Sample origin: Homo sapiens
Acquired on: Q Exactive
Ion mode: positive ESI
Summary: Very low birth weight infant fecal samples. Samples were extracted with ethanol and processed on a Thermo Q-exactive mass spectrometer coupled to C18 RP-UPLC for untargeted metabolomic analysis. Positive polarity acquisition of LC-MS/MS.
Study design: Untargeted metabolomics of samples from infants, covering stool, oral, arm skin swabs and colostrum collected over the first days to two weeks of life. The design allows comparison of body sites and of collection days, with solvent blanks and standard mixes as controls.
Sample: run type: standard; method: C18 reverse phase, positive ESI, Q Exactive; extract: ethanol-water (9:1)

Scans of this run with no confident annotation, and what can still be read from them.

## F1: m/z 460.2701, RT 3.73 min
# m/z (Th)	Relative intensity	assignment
64.9780	2
69.0340	5	C4H5O+
73.0286	18	C3H5O2+
89.0599	21
119.0856	100	C9H11+
120.0890	9
133.0861	14
135.0803	26	C9H11O+
136.0836	3
177.1128	4
205.1074	3
379.7693	3
391.1477	5
Ion C26H38NO6+, likely [M+NH4]+ of C26H34O6; structure open. A better scan would help confirm this.

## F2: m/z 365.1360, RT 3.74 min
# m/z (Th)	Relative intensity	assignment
57.0706	6	C4H9+
59.0498	20	C3H7O+
80.9481	4
92.9680	3
157.0011	4
327.0964	3
365.1359	100	C20H22NaO5+ (precursor)
Tentative composition C20H22NaO5+.

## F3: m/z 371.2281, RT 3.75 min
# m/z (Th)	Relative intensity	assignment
59.0608	2
73.0288	15	C3H5O2+
87.0441	7	C4H7O2+
89.0599	100	C4H9O2+
90.9767	3
124.0870	9
133.0861	58	C6H13O3+
177.1128	11	C8H17O4+
327.2003	12	C14H31O8+ (C2H4O lost)
[M+H]+ of C16H34O9; best candidate, uncertain: Octaethylene glycol, OCCOCCOCCOCCOCCOCCOCCOCCO.
Chance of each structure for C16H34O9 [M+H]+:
  Octaethylene glycol, OCCOCCOCCOCCOCCOCCOCCOCCO (65%)
  other (35%)

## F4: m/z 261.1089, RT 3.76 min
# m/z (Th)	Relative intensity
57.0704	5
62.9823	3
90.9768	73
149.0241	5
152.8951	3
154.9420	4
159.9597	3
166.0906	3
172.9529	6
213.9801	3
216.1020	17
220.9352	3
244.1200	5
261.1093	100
Ion formula C13H18NaO4+; adduct and structure open. Another ion of the same compound would help confirm this.

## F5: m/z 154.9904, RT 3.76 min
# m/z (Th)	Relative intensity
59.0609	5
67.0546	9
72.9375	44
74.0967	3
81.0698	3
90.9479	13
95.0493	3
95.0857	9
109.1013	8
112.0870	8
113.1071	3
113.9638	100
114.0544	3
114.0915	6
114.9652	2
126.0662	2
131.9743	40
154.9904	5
Reads as inorganic or metal-containing ion.

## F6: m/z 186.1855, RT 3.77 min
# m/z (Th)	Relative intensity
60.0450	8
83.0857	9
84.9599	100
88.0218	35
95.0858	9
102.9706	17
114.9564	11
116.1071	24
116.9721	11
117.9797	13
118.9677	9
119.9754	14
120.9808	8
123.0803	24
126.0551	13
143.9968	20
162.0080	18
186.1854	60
Ion C11H24NO+, likely [M+H]+ of C11H23NO; structure open. Much of the strong signal is not assigned to this ion.

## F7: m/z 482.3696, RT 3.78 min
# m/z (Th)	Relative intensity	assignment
57.0341	100	C3H5O+
58.0374	3
59.0497	32	C3H7O+
81.0701	3
99.0806	21	C6H11O+
101.0961	7	C6H13O+
115.0756	16	C6H11O2+
117.0911	9	C6H13O2+
157.1227	48	C9H17O2+
158.1263	3
215.1651	3
310.3096	9
Ion C24H52NO8+, likely [M+NH4]+ of C24H48O8; structure open. Class: Organooxygen compounds.
Chance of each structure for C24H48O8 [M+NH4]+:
  C=CCOCC(C)OCC(C)OCC(C)OCC(C)OCC(C)OCC(C)OCC(C)O (in silico) (22%)
  other (78%)

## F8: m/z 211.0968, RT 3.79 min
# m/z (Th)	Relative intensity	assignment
80.9483	5
83.0858	3
87.0443	16	C4H7O2+
88.9527	7
89.0601	5	C4H9O2+
105.0337	59	C7H5O+
106.0374	6
147.9899	4
149.0600	100	C9H9O2+ (C2H6O2 lost)
150.0646	14
152.0071	7
168.0770	26
175.0970	7
195.1235	4
[M+H]+ of C11H14O4; best candidate, uncertain: 2-(2-Hydroxyethoxy)ethyl benzoate, O=C(OCCOCCO)c1ccccc1. Class: Benzene and substituted derivatives.
Chance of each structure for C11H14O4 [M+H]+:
  2-(2-Hydroxyethoxy)ethyl benzoate, O=C(OCCOCCO)c1ccccc1 (57%)
  other (43%)

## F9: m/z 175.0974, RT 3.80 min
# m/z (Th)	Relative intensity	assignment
59.0497	9	C3H7O+
69.0339	2
87.0443	100	C4H7O2+ (C4H8O2 lost)
88.0475	6
118.0864	21
158.0717	2
175.0986	12	C8H15O4+ (precursor)
Tentative composition C8H15O4+. May be an in-source fragment.

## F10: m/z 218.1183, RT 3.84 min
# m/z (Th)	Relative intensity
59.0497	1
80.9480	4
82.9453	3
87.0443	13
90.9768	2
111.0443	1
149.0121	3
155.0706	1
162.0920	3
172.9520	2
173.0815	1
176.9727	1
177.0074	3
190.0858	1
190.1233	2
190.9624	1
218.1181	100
Precursor loses CO to 190.1233. Fragments with one fitting formula: 87.0443 C4H7O2+, 59.0497 C3H7O+. Formula: undetermined. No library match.

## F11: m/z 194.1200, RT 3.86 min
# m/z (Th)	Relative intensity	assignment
58.0657	16	C3H8N+
59.0498	4	C3H7O+
87.0443	6	C4H7O2+
89.0599	59
95.0493	12	C6H7O+ (C5H9NO lost)
107.0494	3	C7H7O+ (C4H9NO lost)
107.0701	3
111.9684	2
123.0807	2
133.0861	15
135.0442	46	C8H7O2+ (C3H9N lost)
136.0474	4
136.0872	2
149.0598	4	C9H9O2+ (C2H7N lost)
151.0972	3
167.0705	21
177.1135	1
194.1177	100	C11H16NO2+ (precursor)
Ion C11H16NO2+, likely [M+H]+ of C11H15NO2; structure open.

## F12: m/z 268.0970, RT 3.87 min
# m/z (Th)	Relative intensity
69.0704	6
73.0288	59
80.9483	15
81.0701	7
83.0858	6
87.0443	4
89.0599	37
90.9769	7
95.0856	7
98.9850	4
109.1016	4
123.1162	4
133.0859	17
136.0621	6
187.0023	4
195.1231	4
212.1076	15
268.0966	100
Ion formula C16H14NO3+; adduct and structure open.

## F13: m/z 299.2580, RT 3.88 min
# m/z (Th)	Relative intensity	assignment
57.0705	13	C4H9+
69.0702	14	C5H9+
81.0701	13	C6H9+
83.0859	9	C6H11+
85.1015	5	C6H13+
87.0443	59	C4H7O2+
89.0599	100
95.0855	13	C7H11+
97.1015	10	C7H13+
109.1013	12	C8H13+
111.1169	4
119.0852	8	C9H11+
133.0861	55
147.1168	4
175.0971	5
177.1124	16
283.1750	46
299.2573	5	C18H35O3+ (precursor)
Ion C18H35O3+, likely [M+H]+ of C18H34O3; structure open.

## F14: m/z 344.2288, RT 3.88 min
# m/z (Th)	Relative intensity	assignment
80.9483	3
89.0599	71	C4H9O2+ (piece *CCOCCO)
105.0337	69	C7H5O+
106.0369	8
109.1016	2
133.0860	44	C6H13O3+ (piece *CCOCCOCCO)
134.0893	3
163.0757	100	C10H11O2+
164.0792	17
177.1123	12	C8H17O4+ (piece *CCOCCOCCOCCO)
327.2017	24	C14H31O8+ (NH3 lost)
[M+NH4]+ of C14H30O8, probably heptaethylene glycol, OCCOCCOCCOCCOCCOCCOCCO. Class: Organooxygen compounds.
Chance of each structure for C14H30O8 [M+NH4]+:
  heptaethylene glycol, OCCOCCOCCOCCOCCOCCOCCO (89%)
  other (11%)

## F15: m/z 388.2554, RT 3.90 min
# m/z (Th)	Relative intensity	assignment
56.9656	2
87.0442	3
89.0598	100	C4H9O2+ (piece *CCOCCO)
90.0632	4
117.9362	2
133.0860	72	C6H13O3+ (piece *CCOCCOCCO)
134.0898	3
154.9317	4
163.0780	2
172.9435	23
177.1125	19	C8H17O4+ (piece *CCOCCOCCOCCO)
190.9534	17
209.9464	2
323.1184	3
341.1312	20
348.2357	2
371.2272	21	C16H35O9+ (NH3 lost)
372.2288	2
[M+NH4]+ of C16H34O9, probably Octaethylene glycol, OCCOCCOCCOCCOCCOCCOCCOCCO. Class: Organooxygen compounds. A better scan would help confirm this.
Chance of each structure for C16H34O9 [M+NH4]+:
  Octaethylene glycol, OCCOCCOCCOCCOCCOCCOCCOCCO (79%)
  other (21%)

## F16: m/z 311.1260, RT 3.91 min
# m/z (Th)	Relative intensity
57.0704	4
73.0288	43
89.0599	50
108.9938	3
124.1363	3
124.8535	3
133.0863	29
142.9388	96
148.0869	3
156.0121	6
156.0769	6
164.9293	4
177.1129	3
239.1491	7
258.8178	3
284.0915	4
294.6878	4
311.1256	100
Fragments with one fitting formula: 133.0863 C6H13O3+, 89.0599 C4H9O2+, 73.0288 C3H5O2+. Often a marker: 133.0863 (polyethylene glycol unit), 89.0599 (polyethylene glycol unit); isomers are possible. Formula: undetermined. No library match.

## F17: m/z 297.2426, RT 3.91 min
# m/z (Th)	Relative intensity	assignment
57.0704	9	C4H9+
67.0547	5	C5H7+
69.0704	4	C5H9+
81.0700	8	C6H9+
83.0857	10	C6H11+
84.9599	4
87.0442	100	C4H7O2+
89.0596	5
95.0851	8	C7H11+
109.1015	6	C8H13+
121.1007	4	C9H13+
123.1167	4	C9H15+
131.0703	6	C6H11O3+
175.0968	18
195.1225	4
232.9278	25
250.9389	14
279.2309	5	C18H31O2+ (H2O lost)
Tentative composition C18H33O3+.

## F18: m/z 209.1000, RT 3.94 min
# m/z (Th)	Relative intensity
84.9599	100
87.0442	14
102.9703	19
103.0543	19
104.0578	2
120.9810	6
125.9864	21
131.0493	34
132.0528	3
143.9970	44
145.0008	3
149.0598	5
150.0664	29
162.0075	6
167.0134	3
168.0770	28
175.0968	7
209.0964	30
Fragments with one fitting formula: 103.0543 C8H7+. Formula: undetermined. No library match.

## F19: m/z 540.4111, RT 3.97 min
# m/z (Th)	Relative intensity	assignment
57.0340	100	C3H5O+
58.0378	2
59.0497	38	C3H7O+
99.0807	21	C6H11O+
101.0964	5	C6H13O+
115.0753	14	C6H11O2+
117.0910	4	C6H13O2+
151.1365	3
157.1225	47	C9H17O2+
200.9524	4
257.8254	3
289.1747	3
396.8759	3
471.8606	4
Ion C27H58NO9+, likely [M+NH4]+ of C27H54O9; structure open. Class: Organooxygen compounds.
Chance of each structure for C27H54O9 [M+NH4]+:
  C=CCOCC(C)OCC(C)OCC(C)OCC(C)OCC(C)OCC(C)OCC(C)OCC(C)O (in silico) (19%)
  C=CCOC(C)COC(C)COC(C)COC(C)COC(C)COC(C)COC(C)COC(C)CO (in silico) (3%)
  other (78%)

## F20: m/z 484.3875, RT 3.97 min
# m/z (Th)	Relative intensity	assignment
52.9673	5
57.0704	28	C4H9+
59.0496	12	C3H7O+
71.0859	53	C5H11+
80.9480	9
81.0899	7
85.1016	47	C6H13+
87.0441	6	C4H7O2+
89.0599	100	C4H9O2+
90.9764	7
133.0862	71	C6H13O3+
177.1124	12	C8H17O4+
184.0761	7
220.9355	8
327.2024	11	C14H31O8+
365.3763	7
391.8764	7
467.3591	15	C24H51O8+ (NH3 lost)
[M+NH4]+ of C24H50O8; a weak lead is CCCCCCCCCCOCCOCCOCCOCCOCCOCCOCCO or something close to it. Class: Organooxygen compounds.
Chance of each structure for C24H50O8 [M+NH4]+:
  CCCCCCCCCCOCCOCCOCCOCCOCCOCCOCCO (66%)
  CC(C)CCCCCCCOCCOCCOCCOCCOCCOCCOCCO (3%)
  other (31%)

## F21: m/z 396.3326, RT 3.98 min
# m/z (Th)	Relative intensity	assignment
57.0705	36	C4H9+
71.0860	56	C5H11+
79.0705	4
80.9481	9
83.0858	16	C6H11+
85.0285	4
85.1015	59	C6H13+
87.0444	6	C4H7O2+
89.0598	100	C4H9O2+
116.0774	4
133.0861	71	C6H13O3+
177.1120	8	C8H17O4+
200.8683	4
239.1492	29	C10H23O6+
356.0489	6
379.3121	96
[M+NH4]+ of C20H42O6; a weak lead is 2-[2-[2-[2-(2-decoxyethoxy)ethoxy]ethoxy]ethoxy]ethanol, CCCCCCCCCCOCCOCCOCCOCCOCCO or something close to it. Class: Organooxygen compounds.
Chance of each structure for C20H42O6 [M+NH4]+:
  2-[2-[2-[2-(2-decoxyethoxy)ethoxy]ethoxy]ethoxy]ethanol, CCCCCCCCCCOCCOCCOCCOCCOCCO (51%)
  CCCCC(C)CCCCOCCOCCOCCOCCOCCO (6%)
  CCCCCCC(C)CCOCCOCCOCCOCCOCCO (5%)
  CC(C)CCCCCCCOCCOCCOCCOCCOCCO (4%)
  CCCCCC(C)CCCOCCOCCOCCOCCOCCO (4%)
  other (30%)

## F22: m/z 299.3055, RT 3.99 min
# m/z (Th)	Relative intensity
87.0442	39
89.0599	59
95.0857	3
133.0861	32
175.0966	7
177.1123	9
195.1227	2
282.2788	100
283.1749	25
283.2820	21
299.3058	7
Ion C18H39N2O+, likely [M+H]+ of C18H38N2O; structure open. Much of the strong signal is not assigned to this ion.

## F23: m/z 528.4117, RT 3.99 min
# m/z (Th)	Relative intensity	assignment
52.9089	5
57.0704	37	C4H9+
71.0859	47	C5H11+
73.0653	6	C4H9O+
74.0559	5
80.9481	5
83.0858	8	C6H11+
85.1012	44	C6H13+
89.0599	100	C4H9O2+
128.9532	7
133.0860	85	C6H13O3+
158.9945	6
177.1125	11	C8H17O4+
194.1893	5
290.6960	5
398.8041	7
511.3870	10	C26H55O9+ (NH3 lost)
517.1062	6
[M+NH4]+ of C26H54O9; a weak lead is CCCCCCCCCCOCCOCCOCCOCCOCCOCCOCCOCCO or something close to it. Class: Organooxygen compounds.
Chance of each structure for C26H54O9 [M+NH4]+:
  CCCCCCCCCCOCCOCCOCCOCCOCCOCCOCCOCCO (69%)
  other (31%)

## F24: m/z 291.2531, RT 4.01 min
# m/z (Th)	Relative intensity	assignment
57.0705	75	C4H9+
71.0859	75	C5H11+
72.0893	4
73.0248	3
80.9481	4
83.0857	4	C6H11+
85.1014	95	C6H13+
86.1048	3
89.0599	100
90.9768	7
97.1017	3
107.0702	6	C4H11O3+
133.0863	21
151.0968	50	C6H15O4+
249.1848	16
251.1260	4
[M+H]+ of C16H34O4; a weak lead is 2-[2-(2-decoxyethoxy)ethoxy]ethanol, CCCCCCCCCCOCCOCCOCCO or something close to it. Class: Organooxygen compounds.
Chance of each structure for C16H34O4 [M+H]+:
  2-[2-(2-decoxyethoxy)ethoxy]ethanol, CCCCCCCCCCOCCOCCOCCO (53%)
  2-[2-(2-decan-2-yloxyethoxy)ethoxy]ethanol, CCCCCCCCC(C)OCCOCCOCCO (4%)
  other (43%)

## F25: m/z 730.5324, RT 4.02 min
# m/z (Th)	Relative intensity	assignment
57.0339	8	C3H5O+
59.0497	100	C3H7O+
64.9779	4
97.0648	6	C6H9O+
115.0755	45	C6H11O2+
117.0910	31	C6H13O2+
175.1333	6	C9H19O3+
184.0734	16	C9H12O4+•
230.8470	4
410.3000	4
451.0556	4
Tentative composition C36H76NO13+.
Chance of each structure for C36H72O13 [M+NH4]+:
  CC(O)COC(C)COC(C)COC(C)COC(C)COC(C)COC(C)COC(C)COC(C)COC(C)COC(C)COCC1CO1 (in silico) (12%)
  other (88%)
